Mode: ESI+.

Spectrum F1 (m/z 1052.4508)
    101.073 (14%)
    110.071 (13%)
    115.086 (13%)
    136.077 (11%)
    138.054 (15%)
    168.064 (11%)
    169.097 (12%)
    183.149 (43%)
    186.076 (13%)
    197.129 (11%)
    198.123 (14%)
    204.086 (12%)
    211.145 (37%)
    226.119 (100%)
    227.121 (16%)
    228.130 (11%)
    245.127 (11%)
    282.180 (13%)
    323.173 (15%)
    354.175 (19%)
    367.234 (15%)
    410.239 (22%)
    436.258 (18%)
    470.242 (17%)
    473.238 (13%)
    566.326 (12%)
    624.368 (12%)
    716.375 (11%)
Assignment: By mass alone: 136.077 C8H10NO+, 115.086 C5H11N2O+, 110.071 C5H8N3+. Observed at 4.9 min.

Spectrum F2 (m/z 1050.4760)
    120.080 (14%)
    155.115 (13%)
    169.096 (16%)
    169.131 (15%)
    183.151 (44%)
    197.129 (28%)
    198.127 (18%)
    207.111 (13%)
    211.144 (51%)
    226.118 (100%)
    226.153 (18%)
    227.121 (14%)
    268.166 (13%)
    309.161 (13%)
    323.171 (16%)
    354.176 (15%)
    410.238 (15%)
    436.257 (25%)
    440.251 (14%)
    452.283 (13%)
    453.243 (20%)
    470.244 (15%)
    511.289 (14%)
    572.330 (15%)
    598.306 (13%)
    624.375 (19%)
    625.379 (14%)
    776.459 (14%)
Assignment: By mass alone: 120.080 C8H10N+. Observed at 5.4 min.

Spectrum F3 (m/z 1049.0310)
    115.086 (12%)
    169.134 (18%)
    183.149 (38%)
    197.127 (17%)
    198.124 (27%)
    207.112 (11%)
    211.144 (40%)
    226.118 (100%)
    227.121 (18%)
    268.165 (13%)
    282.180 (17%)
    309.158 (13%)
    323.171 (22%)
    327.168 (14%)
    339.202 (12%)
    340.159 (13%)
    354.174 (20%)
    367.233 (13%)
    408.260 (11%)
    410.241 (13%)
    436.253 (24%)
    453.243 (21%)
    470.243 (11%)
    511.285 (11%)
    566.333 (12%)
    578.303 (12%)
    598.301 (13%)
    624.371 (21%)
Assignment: By mass alone: 169.134 C9H17N2O+, 115.086 C5H11N2O+. Observed at 5.3 min.

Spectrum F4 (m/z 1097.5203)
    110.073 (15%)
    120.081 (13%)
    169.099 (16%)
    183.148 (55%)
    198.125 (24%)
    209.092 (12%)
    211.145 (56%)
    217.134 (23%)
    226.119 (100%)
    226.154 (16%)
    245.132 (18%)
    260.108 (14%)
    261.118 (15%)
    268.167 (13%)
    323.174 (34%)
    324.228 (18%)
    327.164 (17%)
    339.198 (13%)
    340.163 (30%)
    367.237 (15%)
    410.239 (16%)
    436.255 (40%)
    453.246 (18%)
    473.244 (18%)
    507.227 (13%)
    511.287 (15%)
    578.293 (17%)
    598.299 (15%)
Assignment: By mass alone: 120.081 C8H10N+. Observed at 5.0 min.

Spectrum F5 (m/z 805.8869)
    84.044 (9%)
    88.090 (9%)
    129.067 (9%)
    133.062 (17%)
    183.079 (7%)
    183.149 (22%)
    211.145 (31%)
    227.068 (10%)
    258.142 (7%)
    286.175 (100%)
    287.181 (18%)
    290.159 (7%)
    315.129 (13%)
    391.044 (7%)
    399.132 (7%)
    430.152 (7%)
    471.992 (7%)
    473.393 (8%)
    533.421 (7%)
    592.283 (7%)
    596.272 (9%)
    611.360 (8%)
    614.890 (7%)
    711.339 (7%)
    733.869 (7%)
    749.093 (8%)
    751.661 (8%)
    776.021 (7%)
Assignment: By mass alone: 84.044 C4H6NO+. Observed at 3.7 min.

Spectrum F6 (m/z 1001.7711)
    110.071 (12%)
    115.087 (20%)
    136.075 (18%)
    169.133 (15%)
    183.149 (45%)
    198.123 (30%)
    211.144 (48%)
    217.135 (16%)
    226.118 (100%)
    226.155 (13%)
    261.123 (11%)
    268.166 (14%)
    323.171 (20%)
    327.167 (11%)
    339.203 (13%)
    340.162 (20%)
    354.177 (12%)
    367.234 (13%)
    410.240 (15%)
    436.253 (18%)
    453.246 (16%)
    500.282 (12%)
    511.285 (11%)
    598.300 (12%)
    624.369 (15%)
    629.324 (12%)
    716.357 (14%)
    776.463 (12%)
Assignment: By mass alone: 115.087 C5H11N2O+, 110.071 C5H8N3+. Observed at 5.0 min.

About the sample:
Species: Homo sapiens
Instrument: maXis
Material: breast milk
Method: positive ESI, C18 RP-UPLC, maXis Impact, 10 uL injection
Clinical group: healthy
Extract: methanol-water (4:1)
